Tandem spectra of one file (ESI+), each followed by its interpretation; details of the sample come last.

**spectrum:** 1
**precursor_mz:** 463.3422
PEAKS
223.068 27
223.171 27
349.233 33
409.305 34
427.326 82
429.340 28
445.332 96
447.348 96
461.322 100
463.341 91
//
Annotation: Ion formula C28H47O5+; adduct and structure open. Retention time: 8.8 min.

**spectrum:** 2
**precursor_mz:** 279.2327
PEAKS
81.070 20 (C6H9+ (C12H22O2 lost))
95.086 35 (C7H11+ (C11H20O2 lost))
109.102 25 (C8H13+ (C10H18O2 lost))
110.104 6
123.117 20 (C9H15+ (C9H16O2 lost))
137.133 17 (C10H17+ (C8H14O2 lost))
223.171 5
243.211 7 (C18H27+ (2 H2O lost))
261.223 6 (C18H29O+ (H2O lost))
279.233 100 (C18H31O2+ (precursor))
//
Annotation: Tentatively the lipid FA 18:3 (C18H30O2, [M+H]+). Retention time: 9.0 min.

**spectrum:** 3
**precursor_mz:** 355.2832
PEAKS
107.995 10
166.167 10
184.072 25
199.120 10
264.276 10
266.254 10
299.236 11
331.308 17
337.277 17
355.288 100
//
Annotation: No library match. No confident formula. Retention time: 8.8 min.

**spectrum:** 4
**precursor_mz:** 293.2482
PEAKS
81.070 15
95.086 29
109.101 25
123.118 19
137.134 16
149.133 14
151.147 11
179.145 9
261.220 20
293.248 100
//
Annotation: Ion formula C19H33O2+; adduct and structure open. Retention time: 8.7 min.

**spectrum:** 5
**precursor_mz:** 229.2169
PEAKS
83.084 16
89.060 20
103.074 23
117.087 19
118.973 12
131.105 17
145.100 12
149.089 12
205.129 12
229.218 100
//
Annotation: Likely formula C14H28O2 ([M+H]+, ion C14H29O2+). Retention time: 9.0 min.

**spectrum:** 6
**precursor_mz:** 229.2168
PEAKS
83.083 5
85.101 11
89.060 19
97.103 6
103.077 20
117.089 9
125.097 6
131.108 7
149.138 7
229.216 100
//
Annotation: Ion formula C14H29O2+; adduct and structure open. This scan alone may not settle the call. Retention time: 9.0 min.

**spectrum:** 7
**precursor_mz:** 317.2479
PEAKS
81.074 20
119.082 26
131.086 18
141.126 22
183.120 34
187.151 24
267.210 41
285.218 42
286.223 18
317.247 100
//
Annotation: Ion formula probably C21H33O2+. Some main peaks are unassigned, so the spectrum may be mixed. Retention time: 8.9 min.

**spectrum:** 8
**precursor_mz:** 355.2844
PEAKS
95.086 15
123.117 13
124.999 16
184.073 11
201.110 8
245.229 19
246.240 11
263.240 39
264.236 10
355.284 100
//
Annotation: Ion formula probably C21H39O4+. Retention time: 8.9 min.

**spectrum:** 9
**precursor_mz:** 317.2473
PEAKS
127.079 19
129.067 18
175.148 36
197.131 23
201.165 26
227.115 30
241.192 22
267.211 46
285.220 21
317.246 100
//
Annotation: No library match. No confident formula. Retention time: 9.0 min.

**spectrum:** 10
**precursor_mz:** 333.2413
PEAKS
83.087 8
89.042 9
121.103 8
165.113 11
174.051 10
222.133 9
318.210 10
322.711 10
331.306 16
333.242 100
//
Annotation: Ion formula probably C21H33O3+. This ion alone may not settle the call. Retention time: 8.8 min.

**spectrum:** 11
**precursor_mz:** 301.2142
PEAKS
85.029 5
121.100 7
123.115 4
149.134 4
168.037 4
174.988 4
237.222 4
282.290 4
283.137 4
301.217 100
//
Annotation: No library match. No confident formula. By mass alone: 85.029 C4H5O2+. Retention time: 9.1 min.

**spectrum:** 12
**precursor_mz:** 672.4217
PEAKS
125.001 25
184.073 18
267.205 14
367.179 14
459.362 18
489.358 50
490.353 17 (C27H49NNaO5+ (C6H15O4P lost))
613.337 20
621.885 15
672.422 100 (C33H64NNaO9P+ (precursor))
//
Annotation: Tentatively the lipid PC 25:1;O (C33H64NO9P, [M+Na]+). Retention time: 8.8 min.

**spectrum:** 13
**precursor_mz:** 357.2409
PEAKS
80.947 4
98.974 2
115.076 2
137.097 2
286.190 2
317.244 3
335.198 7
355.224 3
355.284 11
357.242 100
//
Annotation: Ion formula probably C21H32F3O+. This scan alone may not settle the call. Retention time: 9.0 min.

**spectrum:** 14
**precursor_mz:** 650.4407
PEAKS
86.095 4
124.999 4
184.073 100 (C5H15NO4P+)
185.074 6
333.248 4
648.380 2
650.440 50 (C33H65NO9P+ (precursor))
//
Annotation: Ion formula C33H65NO9P+; adduct and structure open. Class: Glycerophospholipids. This scan alone may not settle the call. Retention time: 8.8 min.

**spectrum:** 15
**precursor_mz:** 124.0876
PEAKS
84.046 7
107.060 8 (C6H7N2+ (NH3 lost))
124.086 100 (C6H10N3+ (precursor))
//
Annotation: Likely formula C6H9N3 ([M+H]+, ion C6H10N3+). Retention time: 8.8 min.
Chance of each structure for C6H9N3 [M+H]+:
  benzene-1,3,5-triamine, Nc1cc(N)cc(N)c1 0.29
  2-amino-4,6-dimethylpyrimidine, Cc1cc(C)nc(N)n1 0.06
  benzene-1,2,4-triamine, Nc1ccc(N)c(N)c1 0.03
  other 0.62

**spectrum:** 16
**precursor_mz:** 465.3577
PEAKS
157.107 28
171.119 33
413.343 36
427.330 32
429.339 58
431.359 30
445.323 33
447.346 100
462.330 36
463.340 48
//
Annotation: Ion formula C28H49O5+; adduct and structure open. Some main peaks are unassigned, so the spectrum may be mixed. Retention time: 8.8 min.

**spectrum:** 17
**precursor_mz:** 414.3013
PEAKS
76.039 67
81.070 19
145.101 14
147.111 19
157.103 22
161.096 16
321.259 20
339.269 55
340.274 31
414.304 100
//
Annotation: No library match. No confident formula. Losses from the precursor: C2H5NO2 to 339.269. By mass alone: 145.101 C11H13+, 81.070 C6H9+, 76.039 C2H6NO2+. Retention time: 8.9 min.

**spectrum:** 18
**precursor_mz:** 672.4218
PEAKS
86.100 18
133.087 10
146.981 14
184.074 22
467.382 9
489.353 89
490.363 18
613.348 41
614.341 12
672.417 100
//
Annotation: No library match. Candidate ion formulas, none certain: C33H64NNaO9P+ (score 0.13, explains 79%). Losses from the precursor: C3H9N to 613.348. Retention time: 8.8 min.

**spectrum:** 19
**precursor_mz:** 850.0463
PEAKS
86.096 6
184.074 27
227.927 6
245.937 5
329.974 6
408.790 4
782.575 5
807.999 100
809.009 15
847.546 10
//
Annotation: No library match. No confident formula. Losses from the precursor: C3H6 to 807.999. By mass alone: 86.096 C5H12N+. Retention time: 8.8 min.

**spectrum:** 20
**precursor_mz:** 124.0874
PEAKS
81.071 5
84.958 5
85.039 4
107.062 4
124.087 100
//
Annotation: Ion formula probably C6H10N3+. Retention time: 8.8 min.

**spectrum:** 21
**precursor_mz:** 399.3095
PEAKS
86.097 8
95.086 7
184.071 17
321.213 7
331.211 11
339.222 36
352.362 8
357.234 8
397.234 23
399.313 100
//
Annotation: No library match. No confident formula. By mass alone: 95.086 C7H11+, 86.097 C5H12N+. Retention time: 8.9 min.

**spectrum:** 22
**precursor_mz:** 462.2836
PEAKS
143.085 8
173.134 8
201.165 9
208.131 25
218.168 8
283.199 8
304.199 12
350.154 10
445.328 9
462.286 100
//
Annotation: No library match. No confident formula. By mass alone: 143.085 C11H11+. Retention time: 8.7 min.

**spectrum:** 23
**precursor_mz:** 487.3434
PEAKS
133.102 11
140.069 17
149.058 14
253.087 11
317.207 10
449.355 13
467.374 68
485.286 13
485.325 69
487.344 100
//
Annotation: Ion formula probably C30H47O5+. Retention time: 8.9 min.

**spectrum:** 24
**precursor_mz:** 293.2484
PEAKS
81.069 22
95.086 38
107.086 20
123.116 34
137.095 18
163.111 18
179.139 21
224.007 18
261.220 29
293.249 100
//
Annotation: Ion formula C19H33O2+; adduct and structure open. Retention time: 8.8 min.

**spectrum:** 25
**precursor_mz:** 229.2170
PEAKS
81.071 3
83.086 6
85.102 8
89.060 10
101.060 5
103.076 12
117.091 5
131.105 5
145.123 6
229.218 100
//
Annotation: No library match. Candidate ion formulas, none certain: C14H29O2+ (score 0.91, explains 60%). If right, neutral C14H28O2, [M+H]+. Under C14H29O2+: main product ions: 145.123 C8H17O2+, 117.091 C6H13O2+, 103.076 C5H11O2+, 101.060 C5H9O2+, 85.102 C6H13+, 83.086 C6H11+, 81.071 C6H9+. Retention time: 9.0 min.

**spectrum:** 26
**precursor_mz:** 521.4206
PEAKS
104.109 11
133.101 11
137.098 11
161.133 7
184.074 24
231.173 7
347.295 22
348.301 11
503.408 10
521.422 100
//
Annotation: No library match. No confident formula. By mass alone: 161.133 C12H17+, 133.101 C10H13+. Retention time: 8.9 min.

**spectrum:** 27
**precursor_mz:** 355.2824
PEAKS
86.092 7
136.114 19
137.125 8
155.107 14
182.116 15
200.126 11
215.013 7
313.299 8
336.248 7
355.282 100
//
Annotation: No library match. No confident formula. By mass alone: 155.107 C9H15O2+. Retention time: 8.7 min.

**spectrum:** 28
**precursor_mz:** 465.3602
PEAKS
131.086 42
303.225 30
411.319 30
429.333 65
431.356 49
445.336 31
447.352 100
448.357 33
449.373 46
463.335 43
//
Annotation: Ion formula C28H49O5+; adduct and structure open. This scan alone may not settle the call. Retention time: 8.9 min.

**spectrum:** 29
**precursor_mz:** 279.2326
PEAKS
81.071 24 (C6H9+ (C12H22O2 lost))
95.085 31 (C7H11+ (C11H20O2 lost))
109.102 35 (C8H13+ (C10H18O2 lost))
123.117 30 (C9H15+ (C9H16O2 lost))
137.133 16 (C10H17+ (C8H14O2 lost))
209.153 8 (C13H21O2+ (C5H10 lost))
223.172 6
243.209 6
261.221 11 (C18H29O+ (H2O lost))
279.234 100 (C18H31O2+ (precursor))
//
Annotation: Probably FA 18:3, C18H30O2, as [M+H]+. Retention time: 9.0 min.

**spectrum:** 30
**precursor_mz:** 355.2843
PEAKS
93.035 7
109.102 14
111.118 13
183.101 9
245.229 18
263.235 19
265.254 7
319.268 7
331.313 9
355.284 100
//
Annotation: Ion formula probably C21H39O4+. Retention time: 8.9 min.

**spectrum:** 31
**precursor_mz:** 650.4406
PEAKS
125.000 5 (C2H6O4P+)
184.074 100 (C5H15NO4P+)
185.078 5
650.439 59 (C33H65NO9P+ (precursor))
//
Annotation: Tentatively the lipid PC 25:1;O (C33H64NO9P, [M+H]+). Retention time: 8.8 min.

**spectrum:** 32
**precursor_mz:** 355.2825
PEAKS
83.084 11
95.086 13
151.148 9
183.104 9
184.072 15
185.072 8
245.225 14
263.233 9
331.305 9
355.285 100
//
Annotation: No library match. No confident formula. By mass alone: 151.148 C11H19+, 95.086 C7H11+. Retention time: 8.9 min.

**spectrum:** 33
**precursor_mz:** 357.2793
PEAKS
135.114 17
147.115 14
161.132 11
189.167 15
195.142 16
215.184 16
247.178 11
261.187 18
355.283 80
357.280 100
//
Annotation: Ion formula probably C24H37O2+. Some main peaks are unassigned, so the spectrum may be mixed. Retention time: 8.6 min.

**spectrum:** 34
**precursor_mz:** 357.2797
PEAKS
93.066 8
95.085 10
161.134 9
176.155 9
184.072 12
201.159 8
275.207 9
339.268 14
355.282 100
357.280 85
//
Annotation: Ion formula probably C24H37O2+. Retention time: 8.7 min.

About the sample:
Species: Homo sapiens
Acquired on: maXis 4G
Study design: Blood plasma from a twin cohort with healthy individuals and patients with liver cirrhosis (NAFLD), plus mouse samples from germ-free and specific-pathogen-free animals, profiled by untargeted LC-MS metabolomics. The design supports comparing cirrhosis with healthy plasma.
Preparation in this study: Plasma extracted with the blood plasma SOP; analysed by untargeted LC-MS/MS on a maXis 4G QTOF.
Clinical group: liver cirrhosis
Material: blood plasma
Data set: Nobel twin study blood plasma
Keywords: blood, serum, twins, NAFLD, Cirrhosis
Accession: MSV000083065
